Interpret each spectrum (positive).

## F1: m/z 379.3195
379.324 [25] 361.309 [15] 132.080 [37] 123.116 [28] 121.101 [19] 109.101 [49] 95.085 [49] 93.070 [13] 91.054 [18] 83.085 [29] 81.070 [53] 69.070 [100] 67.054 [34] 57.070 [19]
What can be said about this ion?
A weak lead: FA 24:3;O, C24H42O3, [M+H]+. RT 605 s.
Annotated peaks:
- 57.070 C4H9+
- 67.054 C5H7+
- 69.070 C5H9+
- 81.070 C6H9+
- 83.085 C6H11+
- 91.054 C7H7+
- 93.070 C7H9+
- 95.085 C7H11+
- 109.101 C8H13+
- 121.101 C9H13+
- 123.116 C9H15+
- 361.309 C24H41O2+ (loss of H2O)
- 379.324 C24H43O3+ precursor

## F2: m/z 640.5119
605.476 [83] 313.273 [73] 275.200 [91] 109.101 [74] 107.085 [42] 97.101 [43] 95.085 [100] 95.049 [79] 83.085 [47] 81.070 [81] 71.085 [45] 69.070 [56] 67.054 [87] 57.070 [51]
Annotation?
Ion formula probably C37H70NO7+. RT 571 s.
Annotated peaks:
- 57.070 C4H9+
- 67.054 C5H7+
- 69.070 C5H9+
- 71.085 C5H11+
- 81.070 C6H9+
- 83.085 C6H11+
- 95.049 C6H7O+
- 95.085 C7H11+
- 97.101 C7H13+
- 107.085 C8H11+
- 109.101 C8H13+
- 275.200 C18H27O2+
- 313.273 C19H37O3+
- 605.476 C37H65O6+ (loss of H2O + NH3)

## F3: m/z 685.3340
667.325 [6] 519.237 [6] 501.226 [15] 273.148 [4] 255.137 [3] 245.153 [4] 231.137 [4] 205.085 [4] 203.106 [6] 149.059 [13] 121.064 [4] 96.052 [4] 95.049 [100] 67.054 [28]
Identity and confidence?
Formula candidates: C41H49O9+ (93% of fragment height). The first would be C41H48O9 as [M+H]+. If C41H49O9+: fragments: 667.325 C41H47O8+, 519.237 C31H35O7+, 501.226 C31H33O6+, 273.148 C17H21O3+, 203.106 C13H15O2+, 149.059 C9H9O2+, 95.049 C6H7O+, 67.054 C5H7+. RT 494 s.

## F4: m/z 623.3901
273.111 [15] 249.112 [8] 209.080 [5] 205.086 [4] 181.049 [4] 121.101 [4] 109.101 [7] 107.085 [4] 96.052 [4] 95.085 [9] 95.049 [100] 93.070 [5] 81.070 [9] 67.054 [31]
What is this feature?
Ion formula probably C38H55O7+. RT 555 s.
Annotated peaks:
- 67.054 C5H7+
- 81.070 C6H9+
- 93.070 C7H9+
- 95.049 C6H7O+
- 95.085 C7H11+
- 107.085 C8H11+
- 109.101 C8H13+
- 121.101 C9H13+
- 181.049 C9H9O4+
- 205.086 C12H13O3+
- 209.080 C11H13O4+
- 249.112 C14H17O4+
- 273.111 C16H17O4+

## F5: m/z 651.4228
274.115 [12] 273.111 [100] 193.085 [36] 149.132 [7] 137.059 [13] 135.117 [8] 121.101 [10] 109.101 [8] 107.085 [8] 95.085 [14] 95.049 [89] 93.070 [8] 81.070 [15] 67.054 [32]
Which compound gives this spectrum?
Formula candidates: C40H59O7+ (93% of fragment height); C33H64O10P+ (95% of fragment height). The first would be C40H58O7 as [M+H]+. If C40H59O7+: peaks explained: 273.111 C16H17O4+, 193.085 C11H13O3+, 149.132 C11H17+, 137.059 C8H9O2+, 135.117 C10H15+, 121.101 C9H13+, 109.101 C8H13+, 107.085 C8H11+, 95.085 C7H11+, 95.049 C6H7O+, 93.070 C7H9+, 81.070 C6H9+, 67.054 C5H7+. RT 524 s.

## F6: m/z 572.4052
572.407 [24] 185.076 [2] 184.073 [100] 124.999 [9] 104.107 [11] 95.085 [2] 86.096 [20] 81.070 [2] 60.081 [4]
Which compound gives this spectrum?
A weak lead: LPC 23:2 or its isomer PC O-23:2, C31H60NO7P, [M+H-H2O]+. RT 514 s.
Annotated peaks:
- 60.081 C3H10N+
- 86.096 C5H12N+
- 104.107 C5H14NO+
- 124.999 C2H6O4P+
- 184.073 C5H15NO4P+
- 572.407 C31H59NO6P+ precursor

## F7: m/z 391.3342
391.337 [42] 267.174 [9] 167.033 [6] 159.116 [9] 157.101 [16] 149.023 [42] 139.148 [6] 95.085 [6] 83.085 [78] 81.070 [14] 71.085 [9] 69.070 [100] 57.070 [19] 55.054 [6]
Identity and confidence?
Ion formula probably C29H43+. RT 549 s.
Possible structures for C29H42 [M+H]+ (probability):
- CCC(C=CC(C)C1CCC2C3=C(CCC21C)C1(C)CC=CC=C1C=C3)C(C)C (0.10)
- something else (0.90)
Annotated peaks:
- 55.054 C4H7+
- 57.070 C4H9+
- 69.070 C5H9+
- 71.085 C5H11+
- 81.070 C6H9+
- 83.085 C6H11+
- 95.085 C7H11+
- 139.148 C10H19+
- 157.101 C12H13+
- 159.116 C12H15+
- 391.337 C29H43+ precursor

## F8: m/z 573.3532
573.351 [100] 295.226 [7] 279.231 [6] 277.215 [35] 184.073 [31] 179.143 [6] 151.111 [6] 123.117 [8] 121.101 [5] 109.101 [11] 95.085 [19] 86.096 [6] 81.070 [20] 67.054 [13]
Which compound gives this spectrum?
Fragments with one fitting formula: 151.111 C10H15O+, 123.117 C9H15+, 121.101 C9H13+, 109.101 C8H13+, 95.085 C7H11+, 86.096 C5H12N+, 81.070 C6H9+, 67.054 C5H7+. Formula candidates: C32H49N2O7+ (100% of fragment height). RT 569 s.

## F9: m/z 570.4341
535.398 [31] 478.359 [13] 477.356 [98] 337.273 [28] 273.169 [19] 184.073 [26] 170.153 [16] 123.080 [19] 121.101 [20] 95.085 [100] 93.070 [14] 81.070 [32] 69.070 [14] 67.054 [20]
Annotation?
Ion formula probably C32H60NO7+. RT 527 s.
Annotated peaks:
- 67.054 C5H7+
- 69.070 C5H9+
- 81.070 C6H9+
- 93.070 C7H9+
- 95.085 C7H11+
- 121.101 C9H13+
- 123.080 C8H11O+
- 170.153 C10H20NO+
- 184.073 C9H12O4+•
- 273.169 C14H25O5+
- 337.273 C21H37O3+
- 477.356 C29H49O5+ (loss of C3H11NO2)
- 535.398 C32H55O6+ (loss of H2O + NH3)

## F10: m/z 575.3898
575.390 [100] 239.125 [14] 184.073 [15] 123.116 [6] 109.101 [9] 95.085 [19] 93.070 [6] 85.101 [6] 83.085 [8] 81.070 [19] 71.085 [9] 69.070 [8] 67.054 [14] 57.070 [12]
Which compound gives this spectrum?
Fragments with one fitting formula: 123.116 C9H15+, 109.101 C8H13+, 95.085 C7H11+, 93.070 C7H9+, 85.101 C6H13+, 83.085 C6H11+, 81.070 C6H9+, 71.085 C5H11+, 69.070 C5H9+, 67.054 C5H7+, 57.070 C4H9+. RT 527 s.

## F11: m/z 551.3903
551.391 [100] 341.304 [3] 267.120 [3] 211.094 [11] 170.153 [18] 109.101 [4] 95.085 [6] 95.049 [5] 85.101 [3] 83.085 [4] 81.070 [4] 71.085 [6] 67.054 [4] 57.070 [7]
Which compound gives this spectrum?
Composition C30H56NaO7+; not identified further. Likely class: Glycerolipids. RT 548 s.
Annotated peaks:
- 57.070 C4H9+
- 67.054 C5H7+
- 71.085 C5H11+
- 81.070 C6H9+
- 83.085 C6H11+
- 85.101 C6H13+
- 95.049 C6H7O+
- 95.085 C7H11+
- 109.101 C8H13+
- 211.094 C9H16NaO4+
- 267.120 C12H20NaO5+
- 341.304 C21H41O3+
- 551.391 C30H56NaO7+ precursor

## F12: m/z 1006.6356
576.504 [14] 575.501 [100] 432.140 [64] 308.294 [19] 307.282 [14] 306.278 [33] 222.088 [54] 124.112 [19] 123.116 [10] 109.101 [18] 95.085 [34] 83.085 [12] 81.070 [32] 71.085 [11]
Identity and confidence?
Fragments with one fitting formula: 124.112 C8H14N+, 123.116 C9H15+, 109.101 C8H13+, 95.085 C7H11+, 83.085 C6H11+, 81.070 C6H9+, 71.085 C5H11+. RT 720 s.

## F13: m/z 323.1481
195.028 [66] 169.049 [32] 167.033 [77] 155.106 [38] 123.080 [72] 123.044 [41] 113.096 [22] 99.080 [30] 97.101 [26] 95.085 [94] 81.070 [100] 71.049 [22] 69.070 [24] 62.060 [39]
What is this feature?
[M+H]+ of C17H22O6; best candidate, uncertain: COC1CCCC(C)OC(=O)Cc2cc(O)cc(O)c2C(=O)C1. RT 497 s.
Possible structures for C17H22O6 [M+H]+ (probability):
- COC1CCCC(C)OC(=O)Cc2cc(O)cc(O)c2C(=O)C1 (0.56)
- COC1CCC(=O)c2c(O)cc(O)cc2CC(=O)OC(C)CC1 (0.05)
- something else (0.39)
Annotated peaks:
- 69.070 C5H9+
- 71.049 C4H7O+
- 81.070 C6H9+
- 95.085 C7H11+
- 97.101 C7H13+
- 99.080 C6H11O+
- 113.096 C7H13O+
- 123.044 C7H7O2+
- 123.080 C8H11O+
- 155.106 C9H15O2+ (loss of C8H8O4)
- 167.033 C8H7O4+ (loss of C9H16O2)
- 169.049 C8H9O4+ (loss of C9H14O2)
- 195.028 C9H7O5+ (loss of C8H16O)

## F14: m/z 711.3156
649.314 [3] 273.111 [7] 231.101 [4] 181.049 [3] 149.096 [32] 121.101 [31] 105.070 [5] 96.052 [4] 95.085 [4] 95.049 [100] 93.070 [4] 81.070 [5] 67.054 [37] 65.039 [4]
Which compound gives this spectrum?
Fragments with one fitting formula: 149.096 C10H13O+, 121.101 C9H13+, 95.049 C6H7O+, 67.054 C5H7+. Formula candidates: C30H51N2O17+ (97% of fragment height); C42H47O10+ (97% of fragment height). RT 493 s.

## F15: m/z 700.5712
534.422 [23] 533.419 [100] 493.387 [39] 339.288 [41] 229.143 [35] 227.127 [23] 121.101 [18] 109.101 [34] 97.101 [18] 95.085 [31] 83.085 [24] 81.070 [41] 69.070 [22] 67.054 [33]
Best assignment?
Fragments with one fitting formula: 121.101 C9H13+, 109.101 C8H13+, 97.101 C7H13+, 95.085 C7H11+, 83.085 C6H11+, 81.070 C6H9+, 69.070 C5H9+, 67.054 C5H7+. RT 573 s.

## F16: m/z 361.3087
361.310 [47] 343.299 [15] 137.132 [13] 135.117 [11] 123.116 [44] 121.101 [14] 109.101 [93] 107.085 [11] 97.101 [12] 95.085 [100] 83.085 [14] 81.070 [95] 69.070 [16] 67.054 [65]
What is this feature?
A weak lead: FA 24:4, C24H40O2, [M+H]+. RT 522 s.
Annotated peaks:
- 67.054 C5H7+
- 69.070 C5H9+
- 81.070 C6H9+
- 83.085 C6H11+
- 95.085 C7H11+
- 97.101 C7H13+
- 107.085 C8H11+
- 109.101 C8H13+
- 121.101 C9H13+
- 123.116 C9H15+
- 135.117 C10H15+
- 137.132 C10H17+
- 343.299 C24H39O+ (loss of H2O)
- 361.310 C24H41O2+ precursor

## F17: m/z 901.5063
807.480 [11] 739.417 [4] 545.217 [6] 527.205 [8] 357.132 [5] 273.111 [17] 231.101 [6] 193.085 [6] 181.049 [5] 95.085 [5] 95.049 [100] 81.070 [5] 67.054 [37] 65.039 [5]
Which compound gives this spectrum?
Likely formula C53H72O12 ([M+H]+, ion C53H73O12+). RT 534 s.
Annotated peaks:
- 65.039 C5H5+
- 67.054 C5H7+
- 81.070 C6H9+
- 95.049 C6H7O+
- 95.085 C7H11+
- 181.049 C9H9O4+
- 193.085 C11H13O3+
- 231.101 C14H15O3+
- 273.111 C16H17O4+
- 357.132 C20H21O6+
- 527.205 C32H31O7+
- 545.217 C32H33O8+
- 739.417 C46H59O8+ (loss of C7H14O4)
- 807.480 C51H67O8+ (loss of C2H6O4)

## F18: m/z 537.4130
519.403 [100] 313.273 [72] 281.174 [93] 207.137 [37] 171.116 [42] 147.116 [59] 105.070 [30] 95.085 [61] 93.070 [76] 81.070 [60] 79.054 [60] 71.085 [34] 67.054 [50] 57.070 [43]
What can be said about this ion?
Ion formula probably C32H57O6+. RT 570 s.
Annotated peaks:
- 57.070 C4H9+
- 67.054 C5H7+
- 71.085 C5H11+
- 79.054 C6H7+
- 81.070 C6H9+
- 93.070 C7H9+
- 95.085 C7H11+
- 105.070 C8H9+
- 147.116 C11H15+
- 171.116 C13H15+
- 207.137 C13H19O2+
- 281.174 C16H25O4+
- 313.273 C19H37O3+
- 519.403 C32H55O5+ (loss of H2O)

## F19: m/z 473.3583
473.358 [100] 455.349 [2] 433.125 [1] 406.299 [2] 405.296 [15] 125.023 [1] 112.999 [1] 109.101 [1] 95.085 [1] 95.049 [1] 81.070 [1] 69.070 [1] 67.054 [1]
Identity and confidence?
Ion formula probably C28H50NaO4+. This ion alone may not settle the call. RT 543 s.
Annotated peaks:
- 67.054 C5H7+
- 69.070 C5H9+
- 81.070 C6H9+
- 95.049 C6H7O+
- 95.085 C7H11+
- 125.023 C6H5O3+
- 405.296 C23H42NaO4+ (loss of C5H8)
- 455.349 C28H48NaO3+ (loss of H2O)
- 473.358 C28H50NaO4+ precursor

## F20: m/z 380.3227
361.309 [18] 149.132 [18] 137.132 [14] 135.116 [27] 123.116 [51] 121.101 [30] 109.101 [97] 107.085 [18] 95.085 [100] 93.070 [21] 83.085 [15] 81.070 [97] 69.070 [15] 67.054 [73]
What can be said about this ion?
Ion formula probably C24H43O3+. What was isolated is the M+1 isotope of that ion. RT 548 s.

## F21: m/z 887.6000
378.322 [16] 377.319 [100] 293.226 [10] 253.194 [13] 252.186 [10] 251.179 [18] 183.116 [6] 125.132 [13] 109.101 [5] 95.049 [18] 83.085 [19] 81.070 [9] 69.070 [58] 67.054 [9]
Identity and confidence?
Fragments with one fitting formula: 125.132 C9H17+, 109.101 C8H13+, 95.049 C6H7O+, 83.085 C6H11+, 81.070 C6H9+, 69.070 C5H9+, 67.054 C5H7+. RT 527 s.

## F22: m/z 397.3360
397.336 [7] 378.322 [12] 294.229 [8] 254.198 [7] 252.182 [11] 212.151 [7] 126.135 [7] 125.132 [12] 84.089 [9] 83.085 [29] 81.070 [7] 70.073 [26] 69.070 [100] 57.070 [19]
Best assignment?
Fragments with one fitting formula: 125.132 C9H17+, 83.085 C6H11+, 81.070 C6H9+, 69.070 C5H9+, 57.070 C4H9+. RT 535 s.

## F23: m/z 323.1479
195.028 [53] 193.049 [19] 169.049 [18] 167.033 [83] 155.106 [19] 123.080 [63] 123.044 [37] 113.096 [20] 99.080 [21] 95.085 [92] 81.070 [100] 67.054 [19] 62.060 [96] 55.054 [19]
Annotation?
[M+H]+ of C17H22O6; best candidate, uncertain: COC1CCCC(C)OC(=O)Cc2cc(O)cc(O)c2C(=O)C1. RT 647 s.
Possible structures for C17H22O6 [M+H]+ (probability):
- COC1CCCC(C)OC(=O)Cc2cc(O)cc(O)c2C(=O)C1 (0.56)
- COC1CCC(=O)c2c(O)cc(O)cc2CC(=O)OC(C)CC1 (0.05)
- something else (0.39)
Annotated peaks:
- 55.054 C4H7+
- 67.054 C5H7+
- 81.070 C6H9+
- 95.085 C7H11+
- 99.080 C6H11O+
- 113.096 C7H13O+
- 123.044 C7H7O2+
- 123.080 C8H11O+
- 155.106 C9H15O2+ (loss of C8H8O4)
- 167.033 C8H7O4+ (loss of C9H16O2)
- 169.049 C8H9O4+ (loss of C9H14O2)
- 193.049 C10H9O4+ (loss of C7H14O2)
- 195.028 C9H7O5+ (loss of C8H16O)

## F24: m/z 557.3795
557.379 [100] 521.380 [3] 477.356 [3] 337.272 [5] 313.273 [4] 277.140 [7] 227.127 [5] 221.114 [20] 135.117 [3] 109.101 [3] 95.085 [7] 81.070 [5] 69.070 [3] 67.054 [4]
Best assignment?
Ion formula probably C32H54NaO6+. RT 541 s.
Annotated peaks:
- 67.054 C5H7+
- 69.070 C5H9+
- 81.070 C6H9+
- 95.085 C7H11+
- 109.101 C8H13+
- 135.117 C10H15+
- 221.114 C11H18NaO3+
- 227.127 C12H19O4+
- 277.140 C14H22NaO4+
- 313.273 C19H37O3+
- 337.272 C21H37O3+
- 477.356 C29H49O5+ (loss of C3H5NaO)
- 557.379 C32H54NaO6+ precursor

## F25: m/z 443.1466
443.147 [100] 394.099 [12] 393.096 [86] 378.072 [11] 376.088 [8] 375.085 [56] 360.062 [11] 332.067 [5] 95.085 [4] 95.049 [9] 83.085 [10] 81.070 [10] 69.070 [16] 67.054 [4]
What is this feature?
Losses from the precursor: C5H8 to 375.085. Fragments with one fitting formula: 95.049 C6H7O+, 83.085 C6H11+, 81.070 C6H9+, 69.070 C5H9+. RT 537 s.

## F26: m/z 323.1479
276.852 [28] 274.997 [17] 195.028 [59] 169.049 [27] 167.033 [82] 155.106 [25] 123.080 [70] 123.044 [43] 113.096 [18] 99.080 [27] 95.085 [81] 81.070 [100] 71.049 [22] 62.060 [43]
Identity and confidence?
[M+H]+ of C17H22O6; best candidate, uncertain: COC1CCCC(C)OC(=O)Cc2cc(O)cc(O)c2C(=O)C1. RT 733 s.
Possible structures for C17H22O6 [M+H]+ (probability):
- COC1CCCC(C)OC(=O)Cc2cc(O)cc(O)c2C(=O)C1 (0.56)
- COC1CCC(=O)c2c(O)cc(O)cc2CC(=O)OC(C)CC1 (0.05)
- something else (0.39)
Annotated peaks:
- 71.049 C4H7O+
- 81.070 C6H9+
- 95.085 C7H11+
- 99.080 C6H11O+
- 113.096 C7H13O+
- 123.044 C7H7O2+
- 123.080 C8H11O+
- 155.106 C9H15O2+ (loss of C8H8O4)
- 167.033 C8H7O4+ (loss of C9H16O2)
- 169.049 C8H9O4+ (loss of C9H14O2)
- 195.028 C9H7O5+ (loss of C8H16O)

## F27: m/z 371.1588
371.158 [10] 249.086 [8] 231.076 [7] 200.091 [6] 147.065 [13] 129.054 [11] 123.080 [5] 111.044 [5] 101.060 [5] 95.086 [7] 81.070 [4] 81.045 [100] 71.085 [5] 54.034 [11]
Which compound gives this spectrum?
Formula candidates: C20H23N2O5+ (97% of fragment height). The first would be C20H22N2O5 as [M+H]+. If C20H23N2O5+: main product ions: 249.086 C12H13N2O4+, 231.076 C12H11N2O3+, 200.091 C9H14NO4+, 147.065 C6H11O4+, 129.054 C6H9O3+, 123.080 C8H11O+, 111.044 C6H7O2+, 101.060 C5H9O2+, 95.086 C7H11+, 81.070 C6H9+, 81.045 C4H5N2+, 71.085 C5H11+, 54.034 C3H4N+. RT 689 s.

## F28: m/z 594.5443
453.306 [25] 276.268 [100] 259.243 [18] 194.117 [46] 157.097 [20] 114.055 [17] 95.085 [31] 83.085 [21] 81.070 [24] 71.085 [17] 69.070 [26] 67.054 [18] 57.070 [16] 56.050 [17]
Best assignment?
Likely the lipid Cer 37:2;O3 (C37H71NO4, [M+H]+). RT 659 s.
Annotated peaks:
- 56.050 C3H6N+
- 57.070 C4H9+
- 67.054 C5H7+
- 69.070 C5H9+
- 71.085 C5H11+
- 81.070 C6H9+
- 83.085 C6H11+
- 95.085 C7H11+
- 114.055 C5H8NO2+
- 194.117 C11H16NO2+
- 276.268 C19H34N+

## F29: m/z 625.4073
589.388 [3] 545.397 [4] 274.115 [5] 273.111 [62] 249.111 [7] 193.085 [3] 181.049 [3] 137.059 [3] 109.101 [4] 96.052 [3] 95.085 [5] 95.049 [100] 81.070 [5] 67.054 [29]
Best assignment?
Ion formula probably C38H57O7+. RT 589 s.
Annotated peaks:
- 67.054 C5H7+
- 81.070 C6H9+
- 95.049 C6H7O+
- 95.085 C7H11+
- 249.111 C14H17O4+
- 273.111 C16H17O4+

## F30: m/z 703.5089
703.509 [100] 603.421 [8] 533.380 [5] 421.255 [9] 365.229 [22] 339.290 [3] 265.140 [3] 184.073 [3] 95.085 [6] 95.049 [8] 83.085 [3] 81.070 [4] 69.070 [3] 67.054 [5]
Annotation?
Ion formula probably C40H72NaO8+. This ion alone may not settle the call. RT 581 s.
Annotated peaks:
- 67.054 C5H7+
- 69.070 C5H9+
- 81.070 C6H9+
- 83.085 C6H11+
- 95.049 C6H7O+
- 95.085 C7H11+
- 184.073 C9H12O4+•
- 265.140 C13H22NaO4+
- 339.290 C21H39O3+
- 365.229 C19H34NaO5+
- 421.255 C22H38NaO6+
- 603.421 C34H60NaO7+ (loss of C6H12O)
- 703.509 C40H72NaO8+ precursor

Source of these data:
Source given for the study: Alternaria
Acquired on: Q Exactive
Preparation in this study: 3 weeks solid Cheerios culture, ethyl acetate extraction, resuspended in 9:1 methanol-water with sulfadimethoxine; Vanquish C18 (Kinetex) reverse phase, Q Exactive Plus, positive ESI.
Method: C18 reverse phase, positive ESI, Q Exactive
Time: 3 weeks
Material: fungal culture extract
Extract: ethyl acetate
Data set: Chemical and Genetic Fungal Diversity
